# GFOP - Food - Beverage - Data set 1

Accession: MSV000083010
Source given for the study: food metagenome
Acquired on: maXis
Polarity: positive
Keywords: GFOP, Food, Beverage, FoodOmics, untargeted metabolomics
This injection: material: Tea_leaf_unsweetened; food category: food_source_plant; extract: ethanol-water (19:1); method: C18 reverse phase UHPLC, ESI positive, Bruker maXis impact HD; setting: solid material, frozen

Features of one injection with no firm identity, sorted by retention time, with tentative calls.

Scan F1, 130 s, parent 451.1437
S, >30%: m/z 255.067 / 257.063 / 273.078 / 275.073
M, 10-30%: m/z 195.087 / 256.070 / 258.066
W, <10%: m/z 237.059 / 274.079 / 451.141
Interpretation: Candidate ion formulas, none certain: C23H23N4O4S+ 0.16.

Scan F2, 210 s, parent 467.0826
S, >30%: m/z 153.018 [C7H5O4+]
M, 10-30%: m/z 154.023 / 303.015
W, <10%: m/z 137.022 / 139.036 / 277.033
Interpretation: Best ion formula, uncertain: C20H19O13+.

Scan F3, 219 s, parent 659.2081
S, >30%: m/z 315.086 [C17H15O6+] / 333.096 [C17H17O7+] / 485.107 [C24H21O11+ loss of C7H14N2O3]
M, 10-30%: m/z 139.038 [C7H7O3+] / 153.018 [C7H5O4+] / 158.080 [C7H12NO3+] / 165.054 [C9H9O3+] / 175.107 [C7H15N2O3+] / 334.103 / 486.112
Interpretation: Best ion formula, uncertain: C31H35N2O14+.

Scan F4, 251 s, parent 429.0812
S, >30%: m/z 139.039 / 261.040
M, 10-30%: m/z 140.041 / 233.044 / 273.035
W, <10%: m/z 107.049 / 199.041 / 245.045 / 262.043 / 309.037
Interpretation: Fragments with one fitting formula: 139.039 C7H7O3+, 107.049 C7H7O+.

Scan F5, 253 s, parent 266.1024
S, >30%: m/z 193.049 [C10H9O4+ loss of C3H7NO]
M, 10-30%: m/z 137.057 / 165.055
W, <10%: m/z 147.042 / 190.060 / 194.053
Interpretation: Best ion formula, uncertain: C13H16NO5+.

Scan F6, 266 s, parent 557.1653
S, >30%: m/z 139.038 [C7H7O3+] / 153.017 [C7H5O4+] / 193.083 / 205.051 / 343.118 [C19H19O6+]
M, 10-30%: m/z 163.038 [C9H7O3+] / 237.112 [C13H17O4+] / 301.072 / 384.082 [C20H16O8+•] / 387.143 [C21H23O7+ loss of C7H6O5]
Interpretation: C28H29O12+; most likely C28H28O12 as [M+H]+. No structure assigned.

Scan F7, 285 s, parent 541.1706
S, >30%: m/z 123.043 [C7H7O2+] / 137.059 [C8H9O2+] / 153.018 [C7H5O4+] / 193.086 [C11H13O3+] / 205.086 [C12H13O3+] / 237.112 [C13H17O4+] / 285.076 [C16H13O5+] / 327.123 [C19H19O5+] / 371.149 [C21H23O6+ loss of C7H6O5]
M, 10-30%: m/z 163.039 [C9H7O3+]
Interpretation: C28H29O11+; most likely C28H28O11 as [M+H]+. No structure assigned.

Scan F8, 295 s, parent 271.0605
S, >30%: m/z 271.058 [C15H11O5+ (precursor)]
M, 10-30%: m/z 153.017 [C7H5O4+ loss of C8H6O]
W, <10%: m/z 133.101 / 147.042
Interpretation: Best ion formula, uncertain: C15H11O5+.

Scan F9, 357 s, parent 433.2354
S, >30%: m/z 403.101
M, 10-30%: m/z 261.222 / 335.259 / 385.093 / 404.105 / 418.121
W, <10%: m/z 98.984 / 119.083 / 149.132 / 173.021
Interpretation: Best ion formula, uncertain: C21H38O7P+. Some main peaks are unassigned, so the spectrum may be mixed.

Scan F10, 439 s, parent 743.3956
S, >30%: m/z 483.369 [C28H51O6+] / 484.370
M, 10-30%: m/z 125.095 [C8H13O+] / 189.113 / 227.126 [C12H19O4+]
W, <10%: m/z 184.072 / 190.112 / 239.237 [C16H31O+] / 313.274 [C19H37O3+] / 485.367
Interpretation: Tentatively the lipid PI 25:1;O2 (C34H63O15P, [M+H]+).

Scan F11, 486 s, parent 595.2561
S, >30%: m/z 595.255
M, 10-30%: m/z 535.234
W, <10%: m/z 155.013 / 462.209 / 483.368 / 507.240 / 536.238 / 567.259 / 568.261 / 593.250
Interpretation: Precursor loses CO to 567.259, C2H4O2 to 535.234.
